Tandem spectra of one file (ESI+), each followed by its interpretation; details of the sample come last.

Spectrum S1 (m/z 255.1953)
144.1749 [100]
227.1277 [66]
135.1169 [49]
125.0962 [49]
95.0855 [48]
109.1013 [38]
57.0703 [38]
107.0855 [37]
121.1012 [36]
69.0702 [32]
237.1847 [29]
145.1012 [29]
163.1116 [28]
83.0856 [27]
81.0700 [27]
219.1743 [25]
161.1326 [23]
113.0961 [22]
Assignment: Ion formula C15H27O3+; adduct and structure open. Confidence 1.00. Elutes at 4.6 min.
Peak assignments: 57.0703 C4H9+; 69.0702 C5H9+; 81.0700 C6H9+; 83.0856 C6H11+; 95.0855 C7H11+; 107.0855 C8H11+; 109.1013 C8H13+; 113.0961 C7H13O+; 121.1012 C9H13+; 125.0962 C8H13O+; 135.1169 C10H15+; 161.1326 C12H17+; 219.1743 C15H23O+; 237.1847 C15H25O2+

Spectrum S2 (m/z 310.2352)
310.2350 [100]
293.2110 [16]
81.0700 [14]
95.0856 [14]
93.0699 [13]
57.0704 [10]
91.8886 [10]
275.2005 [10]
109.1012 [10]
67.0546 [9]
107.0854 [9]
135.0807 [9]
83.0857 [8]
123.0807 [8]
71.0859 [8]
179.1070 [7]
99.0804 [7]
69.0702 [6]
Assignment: Ion formula C16H33NNaO3+; adduct and structure open. Class: Fatty Acyls. Another ion of the same compound would help confirm this. Confidence 0.93. Elutes at 4.8 min.
Peak assignments: 57.0704 C4H9+; 67.0546 C5H7+; 69.0702 C5H9+; 71.0859 C5H11+; 81.0700 C6H9+; 83.0857 C6H11+; 93.0699 C7H9+; 95.0856 C7H11+; 99.0804 C6H11O+; 107.0854 C8H11+; 109.1012 C8H13+; 123.0807 C8H11O+; 135.0807 C9H11O+; 310.2350 precursor

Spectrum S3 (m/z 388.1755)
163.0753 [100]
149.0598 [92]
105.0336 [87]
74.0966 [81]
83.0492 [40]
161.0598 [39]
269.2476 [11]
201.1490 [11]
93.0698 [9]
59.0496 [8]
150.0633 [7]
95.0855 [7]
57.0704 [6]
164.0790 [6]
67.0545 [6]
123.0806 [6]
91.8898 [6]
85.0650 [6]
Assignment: C21H26NO6+; most likely C21H25NO6 as [M+H]+. No structure assigned. Confidence 0.70. Elutes at 5.0 min.
Peak assignments: 57.0704 C4H9+; 59.0496 C3H7O+; 67.0545 C5H7+; 74.0966 C4H12N+; 83.0492 C5H7O+; 85.0650 C5H9O+; 93.0698 C7H9+; 95.0855 C7H11+; 105.0336 C7H5O+; 123.0806 C8H11O+; 149.0598 C9H9O2+; 161.0598 C10H9O2+; 163.0753 C10H11O2+; 201.1490 C11H21O3+

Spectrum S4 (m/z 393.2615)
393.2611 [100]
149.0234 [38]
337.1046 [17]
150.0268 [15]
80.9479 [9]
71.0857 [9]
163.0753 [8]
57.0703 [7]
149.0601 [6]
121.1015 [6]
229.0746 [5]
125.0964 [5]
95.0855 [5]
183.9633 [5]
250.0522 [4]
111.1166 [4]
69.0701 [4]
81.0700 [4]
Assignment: Ion formula C21H38NaO5+; adduct and structure open. Another ion of the same compound would help confirm this. Elutes at 5.1 min.

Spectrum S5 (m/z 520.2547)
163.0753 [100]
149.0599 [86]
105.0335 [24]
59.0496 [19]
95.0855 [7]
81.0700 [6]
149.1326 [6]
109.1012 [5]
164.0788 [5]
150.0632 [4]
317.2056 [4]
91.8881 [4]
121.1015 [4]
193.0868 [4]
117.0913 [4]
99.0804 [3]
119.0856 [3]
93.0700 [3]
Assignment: Ion formula probably C27H38NO9+. Confidence 0.56. Elutes at 5.2 min.
Peak assignments: 59.0496 C3H7O+; 81.0700 C6H9+; 95.0855 C7H11+; 105.0335 C7H5O+; 109.1012 C8H13+; 149.0599 C9H9O2+; 149.1326 C11H17+; 163.0753 C10H11O2+

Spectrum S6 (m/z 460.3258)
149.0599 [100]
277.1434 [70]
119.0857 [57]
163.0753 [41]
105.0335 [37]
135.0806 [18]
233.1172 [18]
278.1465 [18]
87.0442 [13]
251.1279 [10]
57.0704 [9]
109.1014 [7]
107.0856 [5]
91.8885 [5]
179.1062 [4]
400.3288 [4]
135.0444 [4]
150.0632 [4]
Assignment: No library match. Tentative formulas, best first: C24H46NO7+ (69% of fragment height). Low-mass fragments fit 135.0806 C9H11O+, 119.0857 C9H11+, 109.1014 C8H13+, 87.0442 C4H7O2+, 57.0704 C4H9+. Elutes at 5.2 min.

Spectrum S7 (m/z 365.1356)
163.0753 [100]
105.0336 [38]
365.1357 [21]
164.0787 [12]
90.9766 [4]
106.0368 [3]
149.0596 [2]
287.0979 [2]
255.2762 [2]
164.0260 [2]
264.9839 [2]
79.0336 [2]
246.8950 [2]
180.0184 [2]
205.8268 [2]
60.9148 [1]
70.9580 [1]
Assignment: Tentatively Di(propylene glycol) dibenzoate, CC(COCC(C)OC(=O)c1ccccc1)OC(=O)c1ccccc1 (C20H22O5, [M+Na]+). Confidence 0.52. Elutes at 5.3 min.
Peak assignments: 105.0336 C7H5O+; 163.0753 C10H11O2+; 365.1357 precursor
Candidates for C20H22O5 [M+Na]+, with the chance of each: Di(propylene glycol) dibenzoate, CC(COCC(C)OC(=O)c1ccccc1)OC(=O)c1ccccc1 (0.52); 3-(3-benzoyloxypropoxy)propyl benzoate, O=C(OCCCOCCCOC(=O)c1ccccc1)c1ccccc1 (0.07); something else (0.41)

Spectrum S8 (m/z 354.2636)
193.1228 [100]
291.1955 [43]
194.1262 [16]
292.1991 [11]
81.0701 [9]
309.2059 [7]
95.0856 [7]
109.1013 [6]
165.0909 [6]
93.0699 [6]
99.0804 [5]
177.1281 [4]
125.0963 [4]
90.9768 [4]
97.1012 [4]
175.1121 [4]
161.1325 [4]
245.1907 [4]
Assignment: C20H36NO4+; most likely C20H32O4 as [M+NH4]+. No structure assigned. Confidence 0.87. Elutes at 5.3 min.
Peak assignments: 81.0701 C6H9+; 93.0699 C7H9+; 95.0856 C7H11+; 99.0804 C6H11O+; 109.1013 C8H13+; 125.0963 C8H13O+; 165.0909 C10H13O2+; 177.1281 C12H17O+; 193.1228 C12H17O2+; 291.1955 C18H27O3+; 309.2059 C18H29O4+

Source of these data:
Organism: Homo sapiens
Mass spectrometer: Q Exactive
Preparation in this study: Swab extracts dissolved in methanol:water (50:50); 5 ul injection; Q Exactive Thermo mass spectrometer, LC-MS/MS.
Study design: Pilot test of skin swab samples from people analysed by untargeted LC-MS/MS.
Sample: method: Q Exactive, LC-MS/MS; extract: methanol:water (50:50); material: skin swab
Data set: CMI Loreal pilot swab samples test
Tags: skin
